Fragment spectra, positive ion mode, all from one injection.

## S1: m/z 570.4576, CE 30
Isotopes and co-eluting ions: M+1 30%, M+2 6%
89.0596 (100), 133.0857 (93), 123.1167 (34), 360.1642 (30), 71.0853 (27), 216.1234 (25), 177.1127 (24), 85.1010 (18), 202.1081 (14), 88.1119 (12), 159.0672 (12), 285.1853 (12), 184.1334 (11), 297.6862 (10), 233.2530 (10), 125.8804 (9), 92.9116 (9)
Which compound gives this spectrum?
Composition C29H64NO9+; not identified further. Likely class: Organooxygen compounds. A better scan would help confirm this. (p = 0.96). Observed at 3.0 min.
Assigned peaks: 71.0853 = C5H11+; 85.1010 = C6H13+; 89.0596 = C4H9O2+; 123.1167 = C9H15+; 133.0857 = C6H13O3+; 159.0672 = C10H9NO+•; 177.1127 = C8H17O4+; 184.1334 = C10H18NO2+; 216.1234 = C10H18NO4+; 285.1853 = C19H25O2+

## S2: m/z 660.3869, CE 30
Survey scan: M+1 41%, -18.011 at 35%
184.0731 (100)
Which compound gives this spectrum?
Ion formula probably C33H59NO10P+. (p = 0.54). Observed at 3.0 min.
Assigned peaks: 184.0731 = C5H15NO4P+

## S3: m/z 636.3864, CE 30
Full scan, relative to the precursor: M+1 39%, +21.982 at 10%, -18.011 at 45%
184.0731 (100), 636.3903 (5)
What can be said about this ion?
Ion formula probably C31H59NO10P+. Observed at 3.0 min.
Assigned peaks: 184.0731 = C5H15NO4P+; 636.3903 = precursor

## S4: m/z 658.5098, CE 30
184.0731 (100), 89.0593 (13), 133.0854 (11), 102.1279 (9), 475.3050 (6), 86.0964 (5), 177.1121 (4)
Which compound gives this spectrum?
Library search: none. No formula scored well. Small ions: 133.0854 C6H13O3+, 102.1279 C6H16N+, 89.0593 C4H9O2+. The spectrum may be mixed. Observed at 3.0 min.

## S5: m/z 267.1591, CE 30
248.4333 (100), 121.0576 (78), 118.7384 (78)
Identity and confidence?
Composition C15H23O4+; not identified further. A better scan would help confirm this. Some main peaks are unassigned, so the spectrum may be mixed. The spectrum may be mixed. Observed at 3.0 min.

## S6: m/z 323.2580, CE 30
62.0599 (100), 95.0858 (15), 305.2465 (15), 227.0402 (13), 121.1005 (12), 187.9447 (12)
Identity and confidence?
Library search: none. No formula scored well. Small ions: 121.1005 C9H13+, 95.0858 C7H11+, 62.0599 C2H8NO+. The spectrum may be mixed. Observed at 3.0 min.

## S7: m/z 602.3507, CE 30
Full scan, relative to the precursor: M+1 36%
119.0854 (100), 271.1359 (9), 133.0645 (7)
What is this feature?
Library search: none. Candidate ion formulas, none certain: C34H52NO6S+ (score 0.80, explains 96%). Assuming C34H52NO6S+: main product ions: 271.1359 C14H23O3S+, 133.0645 C9H9O+, 119.0854 C9H11+. Observed at 3.0 min.

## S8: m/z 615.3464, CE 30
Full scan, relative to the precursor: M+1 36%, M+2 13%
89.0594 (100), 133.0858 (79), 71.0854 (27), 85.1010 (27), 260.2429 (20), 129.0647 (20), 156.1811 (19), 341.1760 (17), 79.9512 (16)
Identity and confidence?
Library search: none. No formula scored well. Small ions: 133.0858 C6H13O3+, 89.0594 C4H9O2+, 85.1010 C6H13+, 71.0854 C5H11+. Possible markers: 133.0858 (polyethylene glycol unit), 89.0594 (polyethylene glycol unit). Observed at 3.0 min.

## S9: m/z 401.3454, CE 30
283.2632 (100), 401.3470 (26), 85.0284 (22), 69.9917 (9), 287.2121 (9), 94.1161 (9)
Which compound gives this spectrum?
Composition C23H46NO4+; not identified further. The selected precursor is its M+1 isotope peak. (p = 0.98) The spectrum may be mixed. Observed at 3.0 min.

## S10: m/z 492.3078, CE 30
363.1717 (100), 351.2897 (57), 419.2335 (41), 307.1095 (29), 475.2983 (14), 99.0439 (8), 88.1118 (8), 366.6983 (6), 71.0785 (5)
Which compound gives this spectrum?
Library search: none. No formula scored well. Small ions: 99.0439 C5H7O2+, 88.1118 C5H14N+. The spectrum may be mixed. Observed at 3.0 min.

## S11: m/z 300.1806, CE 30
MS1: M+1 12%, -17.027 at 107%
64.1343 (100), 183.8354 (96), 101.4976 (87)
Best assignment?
Ion formula probably C15H26NO5+. A better scan would help confirm this. Some main peaks are unassigned, so the spectrum may be mixed. Observed at 3.0 min.

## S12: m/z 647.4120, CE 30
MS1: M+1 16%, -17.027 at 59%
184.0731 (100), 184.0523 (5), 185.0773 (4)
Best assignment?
Ion formula probably C33H61NO9P+. Observed at 3.0 min.

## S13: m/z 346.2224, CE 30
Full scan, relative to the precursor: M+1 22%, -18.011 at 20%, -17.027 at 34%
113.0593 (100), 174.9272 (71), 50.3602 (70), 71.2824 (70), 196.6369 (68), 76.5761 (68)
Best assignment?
Ion formula probably C17H32NO6+. A better scan would help confirm this. Some main peaks are unassigned, so the spectrum may be mixed. Observed at 3.0 min.

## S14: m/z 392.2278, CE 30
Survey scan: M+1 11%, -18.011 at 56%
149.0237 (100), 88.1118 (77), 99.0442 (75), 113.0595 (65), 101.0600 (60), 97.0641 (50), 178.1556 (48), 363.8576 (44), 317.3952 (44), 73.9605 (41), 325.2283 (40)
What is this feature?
Ion formula probably C18H34NO8+. A better scan would help confirm this. (p = 0.73). Observed at 3.0 min.
Assigned peaks: 88.1118 = C5H14N+; 97.0641 = C6H9O+; 99.0442 = C5H7O2+; 101.0600 = C5H9O2+; 113.0595 = C6H9O2+; 149.0237 = C8H5O3+

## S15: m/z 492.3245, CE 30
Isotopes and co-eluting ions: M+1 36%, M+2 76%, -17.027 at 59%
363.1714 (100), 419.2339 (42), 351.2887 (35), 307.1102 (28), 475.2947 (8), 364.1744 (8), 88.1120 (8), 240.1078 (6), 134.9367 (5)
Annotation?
Ion C28H47NO4P+, likely [M+NH4]+ of C28H43O4P; structure open. (p = 0.74). Observed at 3.0 min.
Candidates for C28H43O4P [M+NH4]+, with the chance of each: bis(2,4-ditert-butylphenyl) hydrogen phosphate, CC(C)(C)c1ccc(OP(=O)(O)Oc2ccc(C(C)(C)C)cc2C(C)(C)C)c(C(C)(C)C)c1: 0.46; bis(2,6-ditert-butylphenyl) hydrogen phosphate, CC(C)(C)c1cccc(C(C)(C)C)c1OP(=O)(O)Oc1c(C(C)(C)C)cccc1C(C)(C)C: 0.04; none of these: 0.50
Assigned peaks: 363.1714 = C20H28O4P+; 419.2339 = C24H36O4P+ (C4H11N lost); 475.2947 = C28H44O4P+ (NH3 lost)

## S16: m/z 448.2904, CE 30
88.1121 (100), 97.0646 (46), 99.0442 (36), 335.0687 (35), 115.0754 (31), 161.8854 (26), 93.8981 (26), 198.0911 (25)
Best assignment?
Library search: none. Candidate ion formulas, none certain: C22H42NO8+ (score 0.84, explains 67%). Assuming C22H42NO8+: peaks explained: 198.0911 C13H12NO+, 115.0754 C6H11O2+, 99.0442 C5H7O2+, 97.0646 C6H9O+. The spectrum may be mixed. Observed at 3.0 min.

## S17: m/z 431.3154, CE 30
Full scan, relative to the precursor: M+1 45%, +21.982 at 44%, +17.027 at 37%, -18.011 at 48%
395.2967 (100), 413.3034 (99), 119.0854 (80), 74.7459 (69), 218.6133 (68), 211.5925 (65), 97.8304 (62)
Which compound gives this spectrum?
Composition C27H43O4+; not identified further. Observed at 3.0 min.

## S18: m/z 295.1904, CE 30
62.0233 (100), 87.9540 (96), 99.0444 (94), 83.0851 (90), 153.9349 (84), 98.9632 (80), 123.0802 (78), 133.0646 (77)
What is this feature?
Composition C17H27O4+; not identified further. A better scan would help confirm this. The spectrum may be mixed. Observed at 3.0 min.

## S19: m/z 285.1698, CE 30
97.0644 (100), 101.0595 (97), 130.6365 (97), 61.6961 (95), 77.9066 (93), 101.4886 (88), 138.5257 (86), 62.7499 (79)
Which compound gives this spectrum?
Ion formula probably C15H25O5+. May be an in-source fragment. Some main peaks are unassigned, so the spectrum may be mixed. The spectrum may be mixed. Observed at 3.0 min.

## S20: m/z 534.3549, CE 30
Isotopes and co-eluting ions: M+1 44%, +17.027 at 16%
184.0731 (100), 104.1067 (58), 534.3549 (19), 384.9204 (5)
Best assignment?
A weak lead: LPC 19:2, C27H52NO7P, [M+H]+. (p = 0.52). Observed at 3.0 min.
Assigned peaks: 104.1067 = C5H14NO+; 184.0731 = C5H15NO4P+; 534.3549 = precursor

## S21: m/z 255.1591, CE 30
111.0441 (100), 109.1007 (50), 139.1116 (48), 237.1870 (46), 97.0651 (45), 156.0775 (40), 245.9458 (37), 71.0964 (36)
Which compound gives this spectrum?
Ion formula probably C14H23O4+. (p = 0.52) The spectrum may be mixed. Observed at 3.0 min.
Assigned peaks: 97.0651 = C6H9O+; 109.1007 = C8H13+; 111.0441 = C6H7O2+; 139.1116 = C9H15O+

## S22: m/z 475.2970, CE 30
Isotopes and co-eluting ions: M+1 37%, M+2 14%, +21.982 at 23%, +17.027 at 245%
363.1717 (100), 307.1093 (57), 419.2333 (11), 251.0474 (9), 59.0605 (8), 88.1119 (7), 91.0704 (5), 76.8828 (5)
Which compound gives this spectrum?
[M+H]+ of C28H43O4P; best candidate, uncertain: bis(2,4-ditert-butylphenyl) hydrogen phosphate, CC(C)(C)c1ccc(OP(=O)(O)Oc2ccc(C(C)(C)C)cc2C(C)(C)C)c(C(C)(C)C)c1. Likely class: Organic phosphoric acids and derivatives. (p = 0.58). Observed at 3.0 min.
Candidates for C28H43O4P [M+H]+, with the chance of each: bis(2,4-ditert-butylphenyl) hydrogen phosphate, CC(C)(C)c1ccc(OP(=O)(O)Oc2ccc(C(C)(C)C)cc2C(C)(C)C)c(C(C)(C)C)c1: 0.58; none of these: 0.42
Assigned peaks: 307.1093 = C16H20O4P+; 363.1717 = C20H28O4P+; 419.2333 = C24H36O4P+ (C4H8 lost)

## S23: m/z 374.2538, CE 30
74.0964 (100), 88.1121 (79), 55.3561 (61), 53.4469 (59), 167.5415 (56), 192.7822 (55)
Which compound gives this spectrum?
Ion formula probably C19H36NO6+. A better scan would help confirm this. Some main peaks are unassigned, so the spectrum may be mixed. The spectrum may be mixed. Observed at 3.0 min.

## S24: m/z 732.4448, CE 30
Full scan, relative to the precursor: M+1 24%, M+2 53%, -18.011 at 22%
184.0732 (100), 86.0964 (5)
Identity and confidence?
Ion formula probably C37H67NO11P+. (p = 0.65). Observed at 3.0 min.
Assigned peaks: 86.0964 = C5H12N+; 184.0732 = C5H15NO4P+

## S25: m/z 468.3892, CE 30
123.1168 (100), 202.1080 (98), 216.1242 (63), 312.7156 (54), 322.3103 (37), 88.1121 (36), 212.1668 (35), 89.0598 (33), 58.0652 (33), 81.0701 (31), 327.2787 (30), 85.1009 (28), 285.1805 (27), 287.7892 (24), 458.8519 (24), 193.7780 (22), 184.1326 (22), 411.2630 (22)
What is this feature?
Ion formula probably C24H54NO7+. A better scan would help confirm this. The spectrum may be mixed. Observed at 3.1 min.

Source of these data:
Organism or sample type: Caenorhabditis elegans
Instrument: Thermo Orbitrap ID-X Tribrid
Genotype: wild type
Medium: NGM plates with OP50, 51 mM NaCl
Time: day 1 adult
Material: whole worms (day 1 adults)
Method: positive mode lipidomics, C18
Sample: sample source: C.Elegans tissue
Data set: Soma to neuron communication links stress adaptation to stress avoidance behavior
